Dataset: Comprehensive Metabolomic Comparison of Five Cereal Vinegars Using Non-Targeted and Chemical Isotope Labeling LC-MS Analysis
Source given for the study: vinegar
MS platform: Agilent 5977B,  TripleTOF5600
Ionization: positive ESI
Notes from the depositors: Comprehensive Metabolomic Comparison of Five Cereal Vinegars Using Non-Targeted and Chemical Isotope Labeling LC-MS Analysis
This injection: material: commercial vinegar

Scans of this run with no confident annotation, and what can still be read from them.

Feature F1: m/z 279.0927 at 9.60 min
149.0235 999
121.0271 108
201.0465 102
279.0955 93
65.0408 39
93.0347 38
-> Ion formula C18H16OP+; adduct and structure open. Some main peaks are unassigned, so the spectrum may be mixed.

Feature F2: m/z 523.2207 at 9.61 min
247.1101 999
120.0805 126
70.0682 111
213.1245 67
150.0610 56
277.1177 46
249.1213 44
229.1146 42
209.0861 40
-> Ion formula probably C24H35N4O7S+.
Peak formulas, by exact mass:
- 120.0805 C8H10N+
- 213.1245 C10H17N2O3+
- 229.1146 C5H17N4O6+
- 247.1101 C10H19N2O3S+
- 277.1177 C14H17N2O4+

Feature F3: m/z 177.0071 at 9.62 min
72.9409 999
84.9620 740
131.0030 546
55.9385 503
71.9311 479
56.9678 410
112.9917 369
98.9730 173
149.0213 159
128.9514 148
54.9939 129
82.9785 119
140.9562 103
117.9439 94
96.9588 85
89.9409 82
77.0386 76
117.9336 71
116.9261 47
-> Likely inorganic or metal-containing ion.

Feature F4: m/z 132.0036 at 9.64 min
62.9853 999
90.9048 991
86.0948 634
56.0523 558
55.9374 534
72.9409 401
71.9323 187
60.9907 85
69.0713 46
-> Likely inorganic or metal-containing ion.

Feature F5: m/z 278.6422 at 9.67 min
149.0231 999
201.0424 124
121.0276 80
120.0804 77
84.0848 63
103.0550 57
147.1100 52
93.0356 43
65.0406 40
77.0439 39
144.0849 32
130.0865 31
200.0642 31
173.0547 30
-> No annotation.

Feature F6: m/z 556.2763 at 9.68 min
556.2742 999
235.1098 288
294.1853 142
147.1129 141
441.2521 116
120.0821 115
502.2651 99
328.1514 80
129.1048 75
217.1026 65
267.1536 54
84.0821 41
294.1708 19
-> Ion formula probably C28H38N5O7+.
Ranked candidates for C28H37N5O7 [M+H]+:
- NCCCCC(NC(=O)C(Cc1ccccc1)NC(=O)C(Cc1ccccc1)NC(=O)C(N)CC(=O)O)C(=O)O (in silico) 10%
- other 90%
Peak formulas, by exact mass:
- 84.0821 C5H10N+
- 120.0821 C8H10N+
- 147.1129 C6H15N2O2+
- 217.1026 C17H13+
- 235.1098 C12H15N2O3+
- 294.1853 C20H24NO+
- 328.1514 C14H22N3O6+
- 441.2521 C24H33N4O4+
- 502.2651 C25H36N5O6+ loss of C3H2O
- 556.2742 C28H38N5O7+ (precursor)

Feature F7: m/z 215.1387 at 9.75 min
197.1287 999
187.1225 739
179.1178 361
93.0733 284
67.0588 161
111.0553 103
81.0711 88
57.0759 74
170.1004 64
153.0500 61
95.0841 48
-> Tentatively Dethiobiotin, CC1NC(=O)NC1CCCCCC(=O)O (C10H18N2O3, [M+H]+).
Ranked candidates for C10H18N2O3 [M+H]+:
- Dethiobiotin, CC1NC(=O)NC1CCCCCC(=O)O 69%
- 6-(2-oxo-1,3-diazinan-4-yl)hexanoic acid, O=C(O)CCCCCC1CCNC(=O)N1 5%
- other 26%
Peak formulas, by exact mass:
- 81.0711 C6H9+
- 111.0553 C5H7N2O+
- 179.1178 C10H15N2O+ loss of 2 H2O
- 197.1287 C10H17N2O2+ loss of H2O

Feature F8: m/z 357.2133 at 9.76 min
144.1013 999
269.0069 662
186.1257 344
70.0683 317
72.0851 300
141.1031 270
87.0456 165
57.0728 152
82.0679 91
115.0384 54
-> Ion formula probably C16H29N4O5+.
Ranked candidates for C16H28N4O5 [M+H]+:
- CC(O)C(=O)NC(C(=O)NC(C)C(=O)N1CCCC1C(N)=O)C(C)C (in silico) 14%
- other 86%
Peak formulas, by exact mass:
- 115.0384 C5H7O3+
- 141.1031 C7H13N2O+
- 144.1013 C7H14NO2+

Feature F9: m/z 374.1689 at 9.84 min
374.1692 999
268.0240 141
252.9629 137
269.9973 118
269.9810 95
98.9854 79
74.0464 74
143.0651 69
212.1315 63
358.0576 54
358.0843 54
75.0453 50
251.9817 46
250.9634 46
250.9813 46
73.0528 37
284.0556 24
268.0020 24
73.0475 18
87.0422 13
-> Ion formula probably C17H25N3NaO5+. This ion alone may not settle the call.

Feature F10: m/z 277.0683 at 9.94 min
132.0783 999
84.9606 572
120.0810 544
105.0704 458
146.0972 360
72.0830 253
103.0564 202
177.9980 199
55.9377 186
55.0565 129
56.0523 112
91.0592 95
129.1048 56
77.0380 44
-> Fragments with one fitting formula: 105.0704 C8H9+.

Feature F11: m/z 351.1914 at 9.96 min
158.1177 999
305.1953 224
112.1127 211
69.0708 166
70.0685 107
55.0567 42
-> C18H27N2O5+; most likely C18H26N2O5 as [M+H]+. No structure assigned.
Peak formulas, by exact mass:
- 69.0708 C5H9+
- 112.1127 C7H14N+
- 158.1177 C8H16NO2+

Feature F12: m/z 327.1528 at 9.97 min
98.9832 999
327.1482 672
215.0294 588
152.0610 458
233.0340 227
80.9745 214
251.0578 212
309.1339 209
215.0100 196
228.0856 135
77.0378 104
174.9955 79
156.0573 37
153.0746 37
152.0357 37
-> Likely metal adduct ion.

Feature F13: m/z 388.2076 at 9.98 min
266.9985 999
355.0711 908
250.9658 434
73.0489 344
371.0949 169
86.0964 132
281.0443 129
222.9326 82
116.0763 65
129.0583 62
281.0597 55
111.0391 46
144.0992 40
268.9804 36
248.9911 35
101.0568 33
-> Likely siloxane background ion.

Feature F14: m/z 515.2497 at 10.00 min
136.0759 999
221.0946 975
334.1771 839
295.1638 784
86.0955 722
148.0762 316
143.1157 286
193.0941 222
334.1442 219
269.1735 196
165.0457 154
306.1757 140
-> C26H35N4O7+; most likely C26H34N4O7 as [M+H]+. No structure assigned.
Peak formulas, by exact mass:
- 86.0955 C5H12N+
- 136.0759 C8H10NO+
- 148.0762 C9H10NO+
- 193.0941 C5H13N4O4+
- 221.0946 C14H11N3+•
- 334.1442 C21H20NO3+
- 334.1771 C17H24N3O4+

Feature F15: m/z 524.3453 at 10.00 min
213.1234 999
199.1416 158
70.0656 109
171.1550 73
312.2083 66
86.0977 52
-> C26H46N5O6+; most likely C26H45N5O6 as [M+H]+. No structure assigned.
Peak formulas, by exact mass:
- 70.0656 C4H8N+
- 86.0977 C5H12N+
- 213.1234 C10H17N2O3+

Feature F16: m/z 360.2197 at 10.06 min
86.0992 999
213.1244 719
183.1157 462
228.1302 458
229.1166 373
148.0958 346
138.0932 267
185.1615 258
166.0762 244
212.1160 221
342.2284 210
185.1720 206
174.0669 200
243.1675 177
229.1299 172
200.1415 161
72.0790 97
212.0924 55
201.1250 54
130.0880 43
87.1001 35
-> Ion formula probably C21H30NO4+. This scan alone may not settle the call. Some main peaks are unassigned, so the spectrum may be mixed.
